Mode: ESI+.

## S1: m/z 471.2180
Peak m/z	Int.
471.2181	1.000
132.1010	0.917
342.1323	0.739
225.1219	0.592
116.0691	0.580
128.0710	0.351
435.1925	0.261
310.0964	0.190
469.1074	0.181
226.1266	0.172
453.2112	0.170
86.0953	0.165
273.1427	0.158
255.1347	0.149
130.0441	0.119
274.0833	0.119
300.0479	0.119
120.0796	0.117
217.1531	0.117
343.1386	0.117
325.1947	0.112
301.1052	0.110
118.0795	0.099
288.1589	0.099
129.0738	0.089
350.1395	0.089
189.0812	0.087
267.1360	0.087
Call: Tentative composition C18H35N2O12+. This scan alone may not settle the call. Eluted at 33 s.

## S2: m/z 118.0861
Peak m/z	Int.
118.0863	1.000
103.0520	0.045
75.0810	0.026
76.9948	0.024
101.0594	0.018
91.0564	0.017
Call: The ion is C5H12NO2+. Eluted at 33 s.

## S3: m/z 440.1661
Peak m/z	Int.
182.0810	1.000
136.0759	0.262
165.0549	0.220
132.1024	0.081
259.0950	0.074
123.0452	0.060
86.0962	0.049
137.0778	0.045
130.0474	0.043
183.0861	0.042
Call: [M+H]+ of C19H25N3O9; a weak lead is Glu-Glu-Tyr, NC(CCC(=O)O)C(=O)NC(CCC(=O)O)C(=O)NC(Cc1ccc(O)cc1)C(=O)O or something close to it. Eluted at 37 s.
Ranked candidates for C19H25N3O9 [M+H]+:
- Glu-Glu-Tyr, NC(CCC(=O)O)C(=O)NC(CCC(=O)O)C(=O)NC(Cc1ccc(O)cc1)C(=O)O (41%)
- Glu-Tyr-Glu, NC(CCC(=O)O)C(=O)NC(Cc1ccc(O)cc1)C(=O)NC(CCC(=O)O)C(=O)O (3%)
- something else (56%)

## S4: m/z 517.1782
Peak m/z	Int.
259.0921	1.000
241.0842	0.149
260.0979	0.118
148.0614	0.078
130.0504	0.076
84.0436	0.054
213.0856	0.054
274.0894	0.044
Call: Tentative composition C20H29N4O12+. Eluted at 44 s.

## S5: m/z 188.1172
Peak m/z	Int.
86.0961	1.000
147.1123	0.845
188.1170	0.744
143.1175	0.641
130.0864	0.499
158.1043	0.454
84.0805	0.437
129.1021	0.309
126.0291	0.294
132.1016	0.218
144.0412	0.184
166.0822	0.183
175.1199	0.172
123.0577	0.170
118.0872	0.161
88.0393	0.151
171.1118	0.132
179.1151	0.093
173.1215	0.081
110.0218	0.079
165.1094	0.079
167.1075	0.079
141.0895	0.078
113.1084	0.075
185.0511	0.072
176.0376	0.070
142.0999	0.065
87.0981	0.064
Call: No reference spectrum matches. No confident formula. Small ions: 130.0864 C6H12NO2+, 86.0961 C5H12N+, 84.0805 C5H10N+. Commonly read as 86.0961 (leucine or isoleucine immonium), 84.0805 (lysine or pipecolate immonium), though other structures fit. Eluted at 45 s.

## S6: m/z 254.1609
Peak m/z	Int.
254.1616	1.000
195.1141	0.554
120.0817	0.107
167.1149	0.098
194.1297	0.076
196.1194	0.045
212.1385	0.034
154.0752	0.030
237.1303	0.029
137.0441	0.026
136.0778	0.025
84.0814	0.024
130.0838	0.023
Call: The ion is C11H20N5O2+. This scan alone may not settle the call. Eluted at 55 s.

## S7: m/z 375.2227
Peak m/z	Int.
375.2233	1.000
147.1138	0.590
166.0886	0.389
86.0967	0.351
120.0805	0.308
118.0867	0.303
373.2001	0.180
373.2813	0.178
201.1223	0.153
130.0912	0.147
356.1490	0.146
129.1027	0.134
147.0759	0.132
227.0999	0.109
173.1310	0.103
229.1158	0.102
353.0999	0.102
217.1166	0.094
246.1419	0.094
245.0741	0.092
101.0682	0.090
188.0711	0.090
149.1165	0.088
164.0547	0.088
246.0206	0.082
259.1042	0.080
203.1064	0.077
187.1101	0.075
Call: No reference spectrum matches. No confident formula. Small ions: 149.1165 C7H17O3+, 147.0759 C5H11N2O3+, 129.1027 C6H13N2O+, 120.0805 C8H10N+, 118.0867 C5H12NO2+, 86.0967 C5H12N+. Commonly read as 120.0805 (phenylalanine immonium), 86.0967 (leucine or isoleucine immonium), though other structures fit. Eluted at 56 s.

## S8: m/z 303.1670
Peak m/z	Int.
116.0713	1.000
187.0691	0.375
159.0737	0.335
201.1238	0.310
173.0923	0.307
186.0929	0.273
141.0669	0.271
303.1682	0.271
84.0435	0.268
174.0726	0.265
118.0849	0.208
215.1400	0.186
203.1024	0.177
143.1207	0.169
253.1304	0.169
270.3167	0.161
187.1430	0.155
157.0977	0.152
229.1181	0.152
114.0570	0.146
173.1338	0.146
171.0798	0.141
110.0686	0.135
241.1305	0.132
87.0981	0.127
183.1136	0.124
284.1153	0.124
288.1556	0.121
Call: Tentative composition C12H23N4O5+. This spectrum alone may not be enough to confirm it. Eluted at 58 s.

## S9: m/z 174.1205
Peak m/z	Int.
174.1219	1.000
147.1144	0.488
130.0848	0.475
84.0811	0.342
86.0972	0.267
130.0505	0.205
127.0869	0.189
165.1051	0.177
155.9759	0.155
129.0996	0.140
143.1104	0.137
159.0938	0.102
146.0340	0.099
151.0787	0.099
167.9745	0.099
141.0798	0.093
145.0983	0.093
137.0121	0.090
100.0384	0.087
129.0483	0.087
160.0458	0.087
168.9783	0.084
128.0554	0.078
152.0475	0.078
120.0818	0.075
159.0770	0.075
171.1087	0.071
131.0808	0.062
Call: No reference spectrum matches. No confident formula. Losses from the precursor: CH3NO to 129.0996. Eluted at 59 s.

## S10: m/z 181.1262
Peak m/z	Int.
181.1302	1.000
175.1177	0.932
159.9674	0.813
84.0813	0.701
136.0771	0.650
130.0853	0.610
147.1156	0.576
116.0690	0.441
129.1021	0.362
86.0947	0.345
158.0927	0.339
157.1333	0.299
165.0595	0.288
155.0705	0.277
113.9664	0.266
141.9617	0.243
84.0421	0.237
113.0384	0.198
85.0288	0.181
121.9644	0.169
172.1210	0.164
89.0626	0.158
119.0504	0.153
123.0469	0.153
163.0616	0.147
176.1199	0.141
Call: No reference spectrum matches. No confident formula. Eluted at 60 s.

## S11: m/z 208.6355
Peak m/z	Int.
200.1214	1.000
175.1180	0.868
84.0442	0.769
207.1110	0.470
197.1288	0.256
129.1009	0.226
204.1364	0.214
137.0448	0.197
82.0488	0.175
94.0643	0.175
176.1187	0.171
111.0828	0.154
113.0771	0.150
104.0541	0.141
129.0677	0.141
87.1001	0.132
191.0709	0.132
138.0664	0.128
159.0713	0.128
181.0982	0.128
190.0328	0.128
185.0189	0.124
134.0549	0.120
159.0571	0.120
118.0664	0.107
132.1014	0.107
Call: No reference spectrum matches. No confident formula. Eluted at 68 s.

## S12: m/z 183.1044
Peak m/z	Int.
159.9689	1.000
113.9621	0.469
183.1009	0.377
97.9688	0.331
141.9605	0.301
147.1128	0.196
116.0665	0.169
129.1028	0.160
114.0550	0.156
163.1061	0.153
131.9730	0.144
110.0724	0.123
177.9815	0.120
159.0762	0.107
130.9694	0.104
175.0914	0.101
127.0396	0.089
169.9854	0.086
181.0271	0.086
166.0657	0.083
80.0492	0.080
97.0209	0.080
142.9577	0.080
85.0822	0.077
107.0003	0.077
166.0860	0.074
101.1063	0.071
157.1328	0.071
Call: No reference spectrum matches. No confident formula. Eluted at 71 s.

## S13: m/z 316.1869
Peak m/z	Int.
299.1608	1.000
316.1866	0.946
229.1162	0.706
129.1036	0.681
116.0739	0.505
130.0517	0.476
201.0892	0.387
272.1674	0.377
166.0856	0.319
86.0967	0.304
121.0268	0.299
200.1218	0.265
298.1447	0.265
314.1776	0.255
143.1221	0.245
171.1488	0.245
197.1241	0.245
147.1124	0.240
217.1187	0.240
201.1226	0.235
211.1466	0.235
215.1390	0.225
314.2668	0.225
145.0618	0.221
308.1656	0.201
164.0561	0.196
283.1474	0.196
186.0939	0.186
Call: Tentative composition C14H26N3O5+. Eluted at 72 s.

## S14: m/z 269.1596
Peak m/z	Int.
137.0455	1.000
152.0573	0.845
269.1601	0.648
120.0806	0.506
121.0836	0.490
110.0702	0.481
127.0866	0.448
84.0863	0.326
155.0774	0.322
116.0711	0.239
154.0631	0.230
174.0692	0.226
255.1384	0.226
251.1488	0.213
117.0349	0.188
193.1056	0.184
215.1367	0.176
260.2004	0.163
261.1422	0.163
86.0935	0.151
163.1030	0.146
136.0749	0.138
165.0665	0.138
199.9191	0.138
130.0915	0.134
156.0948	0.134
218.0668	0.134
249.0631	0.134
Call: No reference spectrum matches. No confident formula. Losses from the precursor: H2O to 251.1488. Small ions: 127.0866 C6H11N2O+, 120.0806 C8H10N+, 116.0711 C5H10NO2+. Commonly read as 120.0806 (phenylalanine immonium), though other structures fit. Eluted at 78 s.

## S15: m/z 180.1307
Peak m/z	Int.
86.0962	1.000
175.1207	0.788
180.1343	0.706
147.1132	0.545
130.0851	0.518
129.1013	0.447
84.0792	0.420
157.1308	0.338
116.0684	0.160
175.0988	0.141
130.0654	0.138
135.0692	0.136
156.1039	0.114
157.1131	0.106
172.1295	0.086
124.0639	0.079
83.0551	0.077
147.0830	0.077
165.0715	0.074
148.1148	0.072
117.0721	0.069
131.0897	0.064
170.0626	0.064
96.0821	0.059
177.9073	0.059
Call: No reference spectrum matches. No confident formula. Eluted at 86 s.

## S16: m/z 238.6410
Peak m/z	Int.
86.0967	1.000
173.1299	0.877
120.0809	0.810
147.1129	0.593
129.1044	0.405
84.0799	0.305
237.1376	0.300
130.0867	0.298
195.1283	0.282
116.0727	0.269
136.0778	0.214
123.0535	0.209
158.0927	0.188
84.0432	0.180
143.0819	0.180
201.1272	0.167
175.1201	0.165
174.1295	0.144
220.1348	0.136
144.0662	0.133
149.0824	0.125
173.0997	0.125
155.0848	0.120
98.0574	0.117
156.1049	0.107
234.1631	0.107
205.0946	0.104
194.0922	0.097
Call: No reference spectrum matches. No confident formula. Eluted at 89 s.

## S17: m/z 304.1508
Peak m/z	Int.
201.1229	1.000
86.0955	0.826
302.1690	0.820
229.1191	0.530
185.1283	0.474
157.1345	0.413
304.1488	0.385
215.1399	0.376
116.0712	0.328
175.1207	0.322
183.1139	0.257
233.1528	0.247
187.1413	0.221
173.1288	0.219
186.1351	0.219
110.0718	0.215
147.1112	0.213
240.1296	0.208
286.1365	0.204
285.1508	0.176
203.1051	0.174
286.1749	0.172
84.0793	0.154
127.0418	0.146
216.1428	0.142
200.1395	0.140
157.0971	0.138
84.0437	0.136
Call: Tentative composition C12H22N3O6+. Eluted at 93 s.
Ranked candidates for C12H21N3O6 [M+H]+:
- Asp-Leu-Gly, CC(C)CC(NC(=O)C(N)CC(=O)O)C(=O)NCC(=O)O (15%)
- Asp-Ile-Gly, CCC(C)C(NC(=O)C(N)CC(=O)O)C(=O)NCC(=O)O (4%)
- something else (81%)

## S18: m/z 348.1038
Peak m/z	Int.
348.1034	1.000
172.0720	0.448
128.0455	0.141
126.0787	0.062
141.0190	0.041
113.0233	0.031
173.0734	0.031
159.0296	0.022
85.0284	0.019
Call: Likely Cc1ncc([N+](=O)[O-])n1CCOC1OC(C(=O)O)C(O)C(O)C1O or a close isomer (C12H17N3O9, [M+H]+). Likely class: Organooxygen compounds. Eluted at 95 s.
Ranked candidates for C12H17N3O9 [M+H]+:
- Cc1ncc([N+](=O)[O-])n1CCOC1OC(C(=O)O)C(O)C(O)C1O (76%)
- something else (24%)

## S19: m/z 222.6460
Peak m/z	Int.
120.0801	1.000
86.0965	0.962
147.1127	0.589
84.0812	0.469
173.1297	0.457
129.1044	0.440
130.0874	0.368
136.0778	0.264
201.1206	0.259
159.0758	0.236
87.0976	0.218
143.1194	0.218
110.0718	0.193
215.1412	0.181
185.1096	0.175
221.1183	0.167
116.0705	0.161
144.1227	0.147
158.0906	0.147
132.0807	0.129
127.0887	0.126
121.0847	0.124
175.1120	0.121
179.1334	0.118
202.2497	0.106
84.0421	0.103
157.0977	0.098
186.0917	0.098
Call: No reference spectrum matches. No confident formula. Eluted at 97 s.

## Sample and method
Organism or sample type: Mus musculus
Instrument: maXis
Preparation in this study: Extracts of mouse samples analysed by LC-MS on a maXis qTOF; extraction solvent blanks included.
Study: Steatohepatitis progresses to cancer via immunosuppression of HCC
Keywords: HCC, NAFLD, NASH
Repository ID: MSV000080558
